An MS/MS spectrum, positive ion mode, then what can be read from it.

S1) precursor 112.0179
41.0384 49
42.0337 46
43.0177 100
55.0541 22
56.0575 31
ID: No confident match or formula. Observed at 759 s. Energy setting: 35.

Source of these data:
Sample origin: Homo sapiens
Acquired on: Thermo Orbitrap Fusion Lumos Tribrid
Sample: treatment: untreated control; method: reversed-phase positive mode; health: leukemia, short-term responder to CD19 CAR T therapy; material: CAR-T cells
Data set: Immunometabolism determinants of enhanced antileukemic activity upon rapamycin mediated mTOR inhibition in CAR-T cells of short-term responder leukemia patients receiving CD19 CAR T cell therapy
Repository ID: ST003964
